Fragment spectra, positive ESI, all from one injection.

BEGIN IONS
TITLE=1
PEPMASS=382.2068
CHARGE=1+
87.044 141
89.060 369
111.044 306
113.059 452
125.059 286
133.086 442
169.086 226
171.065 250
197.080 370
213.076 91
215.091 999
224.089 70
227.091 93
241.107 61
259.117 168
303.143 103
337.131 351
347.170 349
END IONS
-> Losses from the precursor: H2O + NH3 to 347.170. Small ions: 133.086 C6H13O3+, 125.059 C7H9O2+, 113.059 C6H9O2+, 111.044 C6H7O2+, 89.060 C4H9O2+, 87.044 C4H7O2+. Possible markers: 133.086 (polyethylene glycol unit), 89.060 (polyethylene glycol unit). Candidate ion formulas, none certain: C16H32NO9+ (70% of fragment height). Elutes at 2.1 min.

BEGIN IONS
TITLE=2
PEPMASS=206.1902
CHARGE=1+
86.096 132 C5H12N+
91.054 604 C7H7+
114.128 425 C7H16N+
206.190 999 C14H24N+ (precursor)
END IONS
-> Tentatively benzyl-methyl-dipropylazanium, CCC[N+](C)(CCC)Cc1ccccc1 (C14H24N, [M]+). Elutes at 2.0 min.
Chance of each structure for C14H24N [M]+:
  benzyl-methyl-dipropylazanium, CCC[N+](C)(CCC)Cc1ccccc1, p=0.52
  benzyl-diethyl-propylazanium, CCC[N+](CC)(CC)Cc1ccccc1, p=0.23
  other, p=0.25

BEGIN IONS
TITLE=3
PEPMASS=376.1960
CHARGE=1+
83.049 999 C5H7O+
89.060 525 C4H9O2+
113.060 206 C6H9O2+
133.086 493 C6H13O3+
135.080 251 C9H11O+
163.075 659 C10H11O2+
181.086 386 C10H13O3+
209.081 325
215.091 188 C10H15O5+
225.112 264 C12H17O4+
253.107 618
259.117 259 C12H19O6+
271.117 209 C13H19O6+
297.133 190 C15H21O6+
331.175 401 C16H27O7+
341.160 486 C17H25O7+
359.170 785 C17H27O8+
376.194 278 C17H30NO8+ (precursor)
END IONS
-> Tentative composition C17H30NO8+. This spectrum alone may not be enough to confirm it. Elutes at 2.6 min.

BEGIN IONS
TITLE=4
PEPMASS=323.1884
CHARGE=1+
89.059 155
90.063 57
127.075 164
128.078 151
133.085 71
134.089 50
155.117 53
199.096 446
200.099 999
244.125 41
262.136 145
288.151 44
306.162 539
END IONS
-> Tentative composition C14H28NO7+. The selected precursor is its M+1 isotope peak. Elutes at 2.5 min.

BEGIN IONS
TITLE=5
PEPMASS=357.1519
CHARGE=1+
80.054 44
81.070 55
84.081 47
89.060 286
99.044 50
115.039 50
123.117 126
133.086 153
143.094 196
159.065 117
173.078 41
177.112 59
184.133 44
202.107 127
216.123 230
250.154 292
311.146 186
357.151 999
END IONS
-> Losses from the precursor: CH2O2 to 311.146. Small ions: 159.065 C7H11O4+, 133.086 C6H13O3+, 123.117 C9H15+, 115.039 C5H7O3+, 99.044 C5H7O2+, 89.060 C4H9O2+, 84.081 C5H10N+, 81.070 C6H9+. Possible markers: 133.086 (polyethylene glycol unit), 89.060 (polyethylene glycol unit), 84.081 (lysine or pipecolate immonium). Elutes at 2.4 min.

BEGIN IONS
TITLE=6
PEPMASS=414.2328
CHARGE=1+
89.060 473 C4H9O2+
113.059 203 C6H9O2+
133.086 526 C6H13O3+
159.065 222 C7H11O4+
247.117 999
291.143 135
END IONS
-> Tentative composition C17H36NO10+. This scan alone may not settle the call. Elutes at 2.2 min.

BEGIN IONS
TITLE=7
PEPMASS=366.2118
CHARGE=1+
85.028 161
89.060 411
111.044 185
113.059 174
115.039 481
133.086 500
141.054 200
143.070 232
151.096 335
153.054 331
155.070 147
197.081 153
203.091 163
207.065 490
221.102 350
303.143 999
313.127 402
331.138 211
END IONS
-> Small ions: 155.070 C8H11O3+, 153.054 C8H9O3+, 143.070 C7H11O3+, 141.054 C7H9O3+, 133.086 C6H13O3+, 115.039 C5H7O3+, 113.059 C6H9O2+, 111.044 C6H7O2+, 89.060 C4H9O2+, 85.028 C4H5O2+. Possible markers: 133.086 (polyethylene glycol unit), 89.060 (polyethylene glycol unit). Elutes at 1.9 min.

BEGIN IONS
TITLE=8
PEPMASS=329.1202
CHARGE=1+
86.096 15
118.086 13
119.049 8 C8H7O+
120.081 10
129.053 10 C4H10NaO3+
136.076 155
173.078 104 C6H14NaO4+
223.107 14
243.084 15 C9H16NaO6+
255.083 9 C10H16NaO6+
269.099 23 C11H18NaO6+
271.078 16 C10H16NaO7+
283.114 181 C12H20NaO6+
285.130 49 C12H22NaO6+
297.093 52 C12H18NaO7+
301.125 30 C12H22NaO7+
311.109 63 C13H20NaO7+
329.120 999 C13H22NaO8+ (precursor)
END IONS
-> Likely formula C13H22O8 ([M+Na]+, ion C13H22NaO8+). This ion alone may not settle the call. Elutes at 1.9 min.

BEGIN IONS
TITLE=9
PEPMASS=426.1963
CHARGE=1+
87.044 269 C4H7O2+
89.060 239 C4H9O2+
97.065 492 C6H9O+
101.060 127 C5H9O2+
113.060 178 C6H9O2+
129.054 999 C6H9O3+
133.086 225 C6H13O3+
151.096 113 C6H15O4+
153.054 317 C8H9O3+
157.049 114 C7H9O4+
183.065 220 C9H11O4+
189.112 134 C9H17O4+
197.080 130 C10H13O4+
201.076 148 C9H13O5+
231.123 352 C11H19O5+
275.148 260 C13H23O6+
303.143 108 C14H23O7+
391.158 240 C17H27O10+
END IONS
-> Tentative composition C17H32NO11+. Elutes at 2.3 min.

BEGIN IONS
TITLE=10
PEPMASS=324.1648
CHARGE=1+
89.060 831 C4H9O2+
97.065 307 C6H9O+
99.044 570 C5H7O2+
101.060 563 C5H9O2+
111.080 480 C7H11O+
113.060 356 C6H9O2+
115.075 528 C6H11O2+
117.054 813 C5H9O3+
129.054 549 C6H9O3+
133.086 999 C6H13O3+
155.070 327 C8H11O3+
167.070 284 C9H11O3+
183.101 316 C10H15O3+
229.107 420 C11H17O5+
257.102 456 C12H17O6+
261.133 337 C12H21O6+
289.128 402 C13H21O7+
289.164 357
END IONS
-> Likely formula C13H22O8 ([M+NH4]+, ion C13H26NO8+). This scan alone may not settle the call. Elutes at 2.0 min.

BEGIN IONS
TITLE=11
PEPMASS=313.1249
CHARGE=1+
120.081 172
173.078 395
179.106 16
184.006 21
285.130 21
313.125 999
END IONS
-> Unknown. Elutes at 2.2 min.

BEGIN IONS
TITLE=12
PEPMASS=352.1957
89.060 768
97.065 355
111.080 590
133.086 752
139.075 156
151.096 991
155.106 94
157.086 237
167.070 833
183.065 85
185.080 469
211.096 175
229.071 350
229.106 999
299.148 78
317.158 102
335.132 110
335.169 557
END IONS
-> Losses from the precursor: NH3 to 335.169, H2O + NH3 to 317.158. Candidate ion formulas, none certain: C15H30NO8+ (79% of fragment height). The first would be C15H26O8 as [M+NH4]+. Under C15H30NO8+: fragments: 335.169 C15H27O8+, 317.158 C15H25O7+, 299.148 C15H23O6+, 185.080 C9H13O4+, 183.065 C9H11O4+, 167.070 C9H11O3+, 157.086 C8H13O3+, 155.106 C9H15O2+, 151.096 C6H15O4+, 139.075 C8H11O2+, 133.086 C6H13O3+, 111.080 C7H11O+, 97.065 C6H9O+, 89.060 C4H9O2+. Elutes at 2.0 min.

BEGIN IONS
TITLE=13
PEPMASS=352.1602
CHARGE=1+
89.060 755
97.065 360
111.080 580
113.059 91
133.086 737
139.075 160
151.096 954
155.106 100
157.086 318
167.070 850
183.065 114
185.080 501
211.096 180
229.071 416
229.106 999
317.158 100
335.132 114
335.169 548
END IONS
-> Candidate ion formulas, none certain: C14H26NO9+ (83% of fragment height). The first would be C14H22O9 as [M+NH4]+. Under C14H26NO9+: peaks explained: 335.132 C14H23O9+, 229.106 C11H17O5+, 211.096 C11H15O4+, 185.080 C9H13O4+, 183.065 C9H11O4+, 167.070 C9H11O3+, 157.086 C8H13O3+, 155.106 C9H15O2+, 151.096 C6H15O4+, 139.075 C8H11O2+, 133.086 C6H13O3+, 113.059 C6H9O2+, 111.080 C7H11O+, 97.065 C6H9O+, 89.060 C4H9O2+. Elutes at 2.0 min.

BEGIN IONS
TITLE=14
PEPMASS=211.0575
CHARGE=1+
83.086 320 C6H11+
86.024 579
86.096 88
95.085 58
98.024 194
98.060 62
119.049 90 C8H7O+
121.064 45
123.080 63
137.060 999 C8H9O2+
151.075 123
165.091 74
168.102 147
175.075 42
185.128 64
211.058 524 C8H12NaO5+ (precursor)
END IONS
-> Tentative composition C8H12NaO5+. This ion alone may not settle the call. Elutes at 2.1 min.

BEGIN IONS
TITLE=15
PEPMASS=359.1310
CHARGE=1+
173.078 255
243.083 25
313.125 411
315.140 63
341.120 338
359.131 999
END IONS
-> Losses from the precursor: H2O to 341.120, CH2O2 to 313.125. Candidate ion formulas, none certain: C14H24NaO9+ (90% of fragment height). The first would be C14H24O9 as [M+Na]+. Under C14H24NaO9+: fragment formulas: 341.120 C14H22NaO8+, 315.140 C13H24NaO7+, 313.125 C13H22NaO7+, 243.083 C9H16NaO6+, 173.078 C6H14NaO4+. Elutes at 1.9 min.

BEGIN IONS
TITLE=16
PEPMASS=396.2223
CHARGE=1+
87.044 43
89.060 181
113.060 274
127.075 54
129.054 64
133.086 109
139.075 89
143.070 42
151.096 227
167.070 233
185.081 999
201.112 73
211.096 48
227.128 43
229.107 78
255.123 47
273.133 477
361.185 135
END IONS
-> Losses from the precursor: H2O + NH3 to 361.185. Candidate ion formulas, none certain: C17H34NO9+ (80% of fragment height). The first would be C17H30O9 as [M+NH4]+. Under C17H34NO9+: assigned ions: 361.185 C17H29O8+, 211.096 C11H15O4+, 201.112 C10H17O4+, 185.081 C9H13O4+, 167.070 C9H11O3+, 151.096 C6H15O4+, 143.070 C7H11O3+, 139.075 C8H11O2+, 133.086 C6H13O3+, 129.054 C6H9O3+, 127.075 C7H11O2+, 113.060 C6H9O2+, 89.060 C4H9O2+, 87.044 C4H7O2+. Elutes at 2.5 min.

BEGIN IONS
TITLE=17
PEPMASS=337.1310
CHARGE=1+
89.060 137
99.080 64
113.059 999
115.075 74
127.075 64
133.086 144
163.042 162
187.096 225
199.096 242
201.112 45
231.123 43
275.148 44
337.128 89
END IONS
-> Candidate ion formulas, none certain: C14H25O7S+ (97% of fragment height). The first would be C14H24O7S as [M+H]+. Under C14H25O7S+: assigned ions: 275.148 C13H23O6+, 231.123 C11H19O5+, 201.112 C10H17O4+, 199.096 C10H15O4+, 187.096 C9H15O4+, 163.042 C6H11O3S+, 133.086 C6H13O3+, 127.075 C7H11O2+, 115.075 C6H11O2+, 113.059 C6H9O2+, 99.080 C6H11O+, 89.060 C4H9O2+. Elutes at 2.4 min.

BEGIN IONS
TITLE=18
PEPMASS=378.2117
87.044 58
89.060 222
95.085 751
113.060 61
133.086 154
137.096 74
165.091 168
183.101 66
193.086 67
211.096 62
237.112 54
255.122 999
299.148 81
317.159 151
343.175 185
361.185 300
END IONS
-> Losses from the precursor: NH3 to 361.185, H2O + NH3 to 343.175. Candidate ion formulas, none certain: C17H32NO8+ (77% of fragment height). The first would be C17H28O8 as [M+NH4]+. Under C17H32NO8+: fragments: 361.185 C17H29O8+, 343.175 C17H27O7+, 317.159 C15H25O7+, 299.148 C15H23O6+, 193.086 C11H13O3+, 183.101 C10H15O3+, 165.091 C10H13O2+, 137.096 C9H13O+, 133.086 C6H13O3+, 113.060 C6H9O2+, 95.085 C7H11+, 89.060 C4H9O2+, 87.044 C4H7O2+. Elutes at 2.5 min.

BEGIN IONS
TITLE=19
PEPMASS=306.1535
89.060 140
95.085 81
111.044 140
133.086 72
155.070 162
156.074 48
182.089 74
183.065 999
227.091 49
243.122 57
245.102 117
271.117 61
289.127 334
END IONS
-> Tentative composition C13H24NO7+. This ion alone may not settle the call. Much of the strong signal is not assigned to this ion. Elutes at 2.2 min.

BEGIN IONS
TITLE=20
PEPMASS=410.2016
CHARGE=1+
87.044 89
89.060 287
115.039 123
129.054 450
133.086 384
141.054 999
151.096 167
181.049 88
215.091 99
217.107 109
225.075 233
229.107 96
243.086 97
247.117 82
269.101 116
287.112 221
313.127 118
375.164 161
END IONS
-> Losses from the precursor: H2O + NH3 to 375.164. Small ions: 141.054 C7H9O3+, 133.086 C6H13O3+, 129.054 C6H9O3+, 115.039 C5H7O3+, 89.060 C4H9O2+, 87.044 C4H7O2+. Possible markers: 133.086 (polyethylene glycol unit), 89.060 (polyethylene glycol unit). Elutes at 2.1 min.

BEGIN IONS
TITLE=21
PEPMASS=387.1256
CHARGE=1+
113.059 7 C6H9O2+
173.078 7 C6H14NaO4+
239.089 9 C10H16NaO5+
257.099 160 C10H18NaO6+
285.094 7 C11H18NaO7+
313.124 7 C13H22NaO7+
325.125 13 C14H22NaO7+
327.105 72 C13H20NaO8+
327.141 9
329.120 63 C13H22NaO8+
341.121 31 C14H22NaO8+
355.136 84
369.152 23
387.125 999 C15H24NaO10+ (precursor)
END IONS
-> Tentative composition C15H24NaO10+. Elutes at 2.2 min.

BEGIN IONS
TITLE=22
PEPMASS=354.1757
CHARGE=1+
87.044 134 C4H7O2+
89.060 380 C4H9O2+
97.065 129 C6H9O+
99.044 60 C5H7O2+
113.060 116 C6H9O2+
129.054 56 C6H9O3+
133.086 368 C6H13O3+
141.054 118 C7H9O3+
143.070 120 C7H11O3+
151.096 213 C6H15O4+
153.055 50 C8H9O3+
169.086 114 C9H13O3+
181.086 71 C10H13O3+
187.096 53 C9H15O4+
213.076 999
257.102 46 C12H17O6+
301.128 240 C14H21O7+
319.138 540 C14H23O8+
END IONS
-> Tentative composition C14H28NO9+. This ion alone may not settle the call. Elutes at 2.1 min.

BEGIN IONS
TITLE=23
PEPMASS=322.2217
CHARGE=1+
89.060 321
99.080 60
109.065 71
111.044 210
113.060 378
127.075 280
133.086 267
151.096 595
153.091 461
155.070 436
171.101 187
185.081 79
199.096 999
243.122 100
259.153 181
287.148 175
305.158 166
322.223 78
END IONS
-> Small ions: 133.086 C6H13O3+, 113.060 C6H9O2+, 111.044 C6H7O2+, 109.065 C7H9O+, 99.080 C6H11O+, 89.060 C4H9O2+. Possible markers: 133.086 (polyethylene glycol unit), 89.060 (polyethylene glycol unit). Candidate ion formulas, none certain: C15H32NO6+ (72% of fragment height). Elutes at 2.4 min.

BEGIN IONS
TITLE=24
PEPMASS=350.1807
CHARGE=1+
89.060 185 C4H9O2+
99.044 631 C5H7O2+
101.060 94 C5H9O2+
107.070 84 C4H11O3+
109.065 70 C7H9O+
113.060 176 C6H9O2+
133.086 179 C6H13O3+
143.070 999 C7H11O3+
155.070 279 C8H11O3+
173.081 161 C8H13O4+
181.086 60 C10H13O3+
187.096 236 C9H15O4+
199.096 113 C10H15O4+
205.107 152 C9H17O5+
209.081 492
227.091 233
287.148 133 C14H23O6+
315.143 273 C15H23O7+
END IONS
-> Tentative composition C15H28NO8+. This scan alone may not settle the call. Elutes at 2.2 min.

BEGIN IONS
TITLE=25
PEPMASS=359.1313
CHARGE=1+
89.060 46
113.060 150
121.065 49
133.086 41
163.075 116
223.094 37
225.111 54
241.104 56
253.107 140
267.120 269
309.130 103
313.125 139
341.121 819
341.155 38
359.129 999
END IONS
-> Losses from the precursor: H2O to 341.121. Candidate ion formulas, none certain: C14H24NaO9+ (97% of fragment height). The first would be C14H24O9 as [M+Na]+. Under C14H24NaO9+: peaks explained: 341.121 C14H22NaO8+, 313.125 C13H22NaO7+, 267.120 C12H20NaO5+, 253.107 C13H17O5+, 241.104 C10H18NaO5+, 225.111 C12H17O4+, 223.094 C10H16NaO4+, 163.075 C10H11O2+, 133.086 C6H13O3+, 121.065 C8H9O+, 113.060 C6H9O2+, 89.060 C4H9O2+. Elutes at 2.4 min.

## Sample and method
Source: Homo sapiens
Instrument: Q Exactive
Method: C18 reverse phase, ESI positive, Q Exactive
Material: tooth powder
Extract: methanol-water (1:1)
Clinical group: no disease reported
Project: phase2 1000 teeth
